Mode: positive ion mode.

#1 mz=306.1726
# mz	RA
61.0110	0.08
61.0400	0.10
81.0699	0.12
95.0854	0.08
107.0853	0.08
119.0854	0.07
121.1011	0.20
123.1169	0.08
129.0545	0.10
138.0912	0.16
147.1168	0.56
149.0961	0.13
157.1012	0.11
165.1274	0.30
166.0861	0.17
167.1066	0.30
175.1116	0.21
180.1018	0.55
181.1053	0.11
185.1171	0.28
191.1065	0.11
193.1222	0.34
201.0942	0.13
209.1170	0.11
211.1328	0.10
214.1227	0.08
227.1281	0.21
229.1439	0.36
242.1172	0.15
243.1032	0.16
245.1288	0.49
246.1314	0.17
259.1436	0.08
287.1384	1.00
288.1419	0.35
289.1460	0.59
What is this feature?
Precursor loses NH3 to 289.1460. Fragments with one fitting formula: 157.1012 C12H13+, 147.1168 C11H15+, 129.0545 C6H9O3+, 123.1169 C9H15+, 121.1011 C9H13+, 119.0854 C9H11+, 107.0853 C8H11+, 95.0854 C7H11+, 81.0699 C6H9+. Formula: undetermined. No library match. Observed at 3.4 min.

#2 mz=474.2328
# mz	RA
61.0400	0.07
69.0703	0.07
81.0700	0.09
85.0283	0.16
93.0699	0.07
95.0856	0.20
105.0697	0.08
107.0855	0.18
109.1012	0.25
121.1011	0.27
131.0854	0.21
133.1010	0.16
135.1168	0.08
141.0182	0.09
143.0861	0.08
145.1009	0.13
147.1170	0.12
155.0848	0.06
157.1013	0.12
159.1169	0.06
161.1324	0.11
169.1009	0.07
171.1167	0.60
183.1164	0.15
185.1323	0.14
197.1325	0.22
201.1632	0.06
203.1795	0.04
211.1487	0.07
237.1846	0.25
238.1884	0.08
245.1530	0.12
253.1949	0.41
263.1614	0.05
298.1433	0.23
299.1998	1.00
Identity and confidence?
C22H36NO10+; most likely C22H32O10 as [M+NH4]+. No structure assigned. This scan alone may not settle the call. Observed at 4.1 min.
Fragment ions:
299.1998: C20H27O2+
253.1949: C19H25+
245.1530: C16H21O2+
237.1846: C15H25O2+
211.1487: C16H19+
203.1795: C15H23+
201.1632: C15H21+
197.1325: C15H17+
185.1323: C14H17+
183.1164: C14H15+
171.1167: C13H15+
169.1009: C13H13+
161.1324: C12H17+
159.1169: C12H15+
157.1013: C12H13+
155.0848: C12H11+
147.1170: C11H15+
145.1009: C11H13+
143.0861: C11H11+
141.0182: C6H5O4+
135.1168: C10H15+
133.1010: C10H13+
131.0854: C10H11+
121.1011: C9H13+
109.1012: C8H13+
107.0855: C8H11+
105.0697: C8H9+
95.0856: C7H11+
93.0699: C7H9+
85.0283: C4H5O2+
81.0700: C6H9+
69.0703: C5H9+

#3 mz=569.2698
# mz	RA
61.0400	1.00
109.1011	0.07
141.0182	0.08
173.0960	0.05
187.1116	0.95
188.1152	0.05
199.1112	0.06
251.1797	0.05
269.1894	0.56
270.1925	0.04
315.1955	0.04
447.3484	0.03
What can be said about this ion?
Fragments with one fitting formula: 141.0182 C6H5O4+, 109.1011 C8H13+. Formula candidates: C27H41N2O11+ 0.44. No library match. Observed at 3.9 min.

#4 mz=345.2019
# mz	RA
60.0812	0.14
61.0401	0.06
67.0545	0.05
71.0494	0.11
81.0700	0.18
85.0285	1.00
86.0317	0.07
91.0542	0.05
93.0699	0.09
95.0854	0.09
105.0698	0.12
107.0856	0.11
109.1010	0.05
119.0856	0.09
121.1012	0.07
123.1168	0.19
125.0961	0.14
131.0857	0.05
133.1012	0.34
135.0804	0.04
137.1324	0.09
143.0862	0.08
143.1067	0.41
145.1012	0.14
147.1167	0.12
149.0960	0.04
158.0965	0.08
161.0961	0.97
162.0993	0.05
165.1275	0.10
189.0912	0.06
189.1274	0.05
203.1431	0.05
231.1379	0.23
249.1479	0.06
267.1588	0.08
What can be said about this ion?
Formula candidates: C16H29N2O6+ 0.72. Top candidate: [M+H]+ of C16H28N2O6. Assuming C16H29N2O6+: assigned ions: 267.1588 C15H23O4+, 249.1479 C15H21O3+, 231.1379 C15H19O2+, 203.1431 C14H19O+, 189.1274 C13H17O+, 189.0912 C12H13O2+, 165.1275 C11H17O+, 161.0961 C11H13O+, 158.0965 C11H12N+, 147.1167 C11H15+, 145.1012 C11H13+, 143.1067 C8H15O2+, 143.0862 C11H11+, 137.1324 C10H17+, 135.0804 C9H11O+, 133.1012 C10H13+, 131.0857 C10H11+, 125.0961 C8H13O+, 123.1168 C9H15+, 121.1012 C9H13+, 119.0856 C9H11+, 109.1010 C8H13+, 107.0856 C8H11+, 105.0698 C8H9+, 95.0854 C7H11+, 93.0699 C7H9+, 91.0542 C7H7+, 85.0285 C4H5O2+, 81.0700 C6H9+, 71.0494 C4H7O+, 67.0545 C5H7+, 60.0812 C3H10N+. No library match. Observed at 3.3 min.

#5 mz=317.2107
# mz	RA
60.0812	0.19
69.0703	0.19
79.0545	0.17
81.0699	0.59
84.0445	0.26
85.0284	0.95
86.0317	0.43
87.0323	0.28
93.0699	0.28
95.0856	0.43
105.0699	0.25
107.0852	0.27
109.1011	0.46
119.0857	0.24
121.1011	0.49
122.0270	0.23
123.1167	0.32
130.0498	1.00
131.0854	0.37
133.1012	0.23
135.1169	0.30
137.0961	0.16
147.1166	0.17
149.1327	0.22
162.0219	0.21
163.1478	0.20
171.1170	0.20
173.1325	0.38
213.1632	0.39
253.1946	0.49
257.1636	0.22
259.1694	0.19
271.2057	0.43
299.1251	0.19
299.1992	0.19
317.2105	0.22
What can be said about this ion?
C20H29O3+; most likely C20H28O3 as [M+H]+. No structure assigned. Observed at 4.1 min.
Fragment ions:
317.2105: C20H29O3+ precursor
299.1992: C20H27O2+ (loss of H2O)
271.2057: C19H27O+ (loss of CH2O2)
259.1694: C17H23O2+ (loss of C3H6O)
253.1946: C19H25+ (loss of CH2O2 + H2O)
213.1632: C16H21+
173.1325: C13H17+
171.1170: C13H15+
163.1478: C12H19+
149.1327: C11H17+
147.1166: C11H15+
137.0961: C9H13O+
135.1169: C10H15+
133.1012: C10H13+
131.0854: C10H11+
123.1167: C9H15+
121.1011: C9H13+
119.0857: C9H11+
109.1011: C8H13+
107.0852: C8H11+
105.0699: C8H9+
95.0856: C7H11+
93.0699: C7H9+
85.0284: C4H5O2+
81.0699: C6H9+
79.0545: C6H7+
69.0703: C5H9+
Ranked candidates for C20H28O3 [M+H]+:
C=CC1(C)CC2CCC3C(C)(C(=O)O)CCCC3(C)C2=CC1=O (0.22)
CC(C)(O)c1ccc2c(c1)CCC1C(C)(C(=O)O)CCCC21C (0.09)
12-hydroxy-kaura-9(11),16-dien-18-oic acid, C=C1CC23CCC4C(C)(C(=O)O)CCCC4(C)C2=CC(O)C1C3 (0.09)
hydroxyretinoate, CC(C=CC1=C(C)C(O)CCC1(C)C)=CC=CC(C)=CC(=O)O (0.04)
something else (0.56)

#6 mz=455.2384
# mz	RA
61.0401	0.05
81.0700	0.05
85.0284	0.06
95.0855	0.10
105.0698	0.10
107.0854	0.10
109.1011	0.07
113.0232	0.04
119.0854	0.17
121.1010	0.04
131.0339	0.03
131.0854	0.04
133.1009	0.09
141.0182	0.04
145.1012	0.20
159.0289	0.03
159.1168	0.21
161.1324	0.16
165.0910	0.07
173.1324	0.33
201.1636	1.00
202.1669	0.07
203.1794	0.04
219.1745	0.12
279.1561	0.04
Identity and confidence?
Ion formula probably C22H35N2O8+. Another ion of the same compound would help confirm this. Observed at 3.8 min.
Fragment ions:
219.1745: C15H23O+
203.1794: C15H23+
201.1636: C15H21+
173.1324: C13H17+
165.0910: C10H13O2+
161.1324: C12H17+
159.1168: C12H15+
145.1012: C11H13+
133.1009: C10H13+
131.0854: C10H11+
119.0854: C9H11+
113.0232: C5H5O3+
109.1011: C8H13+
107.0854: C8H11+
105.0698: C8H9+
95.0855: C7H11+
85.0284: C4H5O2+
81.0700: C6H9+

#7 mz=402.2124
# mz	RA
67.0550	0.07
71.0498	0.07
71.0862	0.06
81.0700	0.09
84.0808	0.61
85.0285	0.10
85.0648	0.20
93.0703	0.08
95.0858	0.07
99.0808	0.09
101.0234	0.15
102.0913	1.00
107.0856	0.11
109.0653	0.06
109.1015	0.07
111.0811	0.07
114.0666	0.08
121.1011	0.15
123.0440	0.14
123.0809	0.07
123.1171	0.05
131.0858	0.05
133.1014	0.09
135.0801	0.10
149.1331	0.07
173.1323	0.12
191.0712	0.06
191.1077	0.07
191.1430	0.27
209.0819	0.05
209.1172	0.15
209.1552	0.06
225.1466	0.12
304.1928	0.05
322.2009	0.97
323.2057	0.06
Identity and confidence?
Ion formula probably C19H32NO8+. Observed at 3.5 min.
Fragment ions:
322.2009: C18H28NO4+ (loss of CH4O4)
209.1172: C12H17O3+
191.1430: C13H19O+
173.1323: C13H17+
149.1331: C11H17+
135.0801: C9H11O+
133.1014: C10H13+
131.0858: C10H11+
123.1171: C9H15+
123.0809: C8H11O+
123.0440: C7H7O2+
121.1011: C9H13+
111.0811: C7H11O+
109.1015: C8H13+
109.0653: C7H9O+
107.0856: C8H11+
101.0234: C4H5O3+
99.0808: C6H11O+
95.0858: C7H11+
93.0703: C7H9+
85.0648: C5H9O+
85.0285: C4H5O2+
81.0700: C6H9+
71.0862: C5H11+
71.0498: C4H7O+
67.0550: C5H7+

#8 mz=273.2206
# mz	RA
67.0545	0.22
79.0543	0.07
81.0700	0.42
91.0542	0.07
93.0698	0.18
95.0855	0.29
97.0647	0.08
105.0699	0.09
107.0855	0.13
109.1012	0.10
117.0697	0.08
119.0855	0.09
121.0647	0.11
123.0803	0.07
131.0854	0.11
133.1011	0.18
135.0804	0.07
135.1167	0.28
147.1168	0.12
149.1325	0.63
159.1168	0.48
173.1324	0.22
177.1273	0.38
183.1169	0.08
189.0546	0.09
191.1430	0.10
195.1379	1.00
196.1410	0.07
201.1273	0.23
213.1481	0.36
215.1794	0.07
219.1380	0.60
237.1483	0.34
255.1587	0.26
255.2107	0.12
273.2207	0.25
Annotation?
The ion is C19H29O+. Observed at 4.2 min.
Fragment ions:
273.2207: C19H29O+ precursor
255.2107: C19H27+ (loss of H2O)
215.1794: C16H23+ (loss of C3H6O)
201.1273: C14H17O+ (loss of C5H12)
191.1430: C13H19O+ (loss of C6H10)
177.1273: C12H17O+ (loss of C7H12)
173.1324: C13H17+
159.1168: C12H15+
149.1325: C11H17+
147.1168: C11H15+
135.1167: C10H15+
135.0804: C9H11O+
133.1011: C10H13+
131.0854: C10H11+
123.0803: C8H11O+
121.0647: C8H9O+
119.0855: C9H11+
117.0697: C9H9+
109.1012: C8H13+
107.0855: C8H11+
105.0699: C8H9+
97.0647: C6H9O+
95.0855: C7H11+
93.0698: C7H9+
91.0542: C7H7+
81.0700: C6H9+
79.0543: C6H7+
67.0545: C5H7+

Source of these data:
Organism: Homo sapiens
Mass spectrometer: Q Exactive
Run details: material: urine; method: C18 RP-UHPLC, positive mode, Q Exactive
Data set: IIN - Seed Urine Data
Tags: Urine, Diabetes, Human
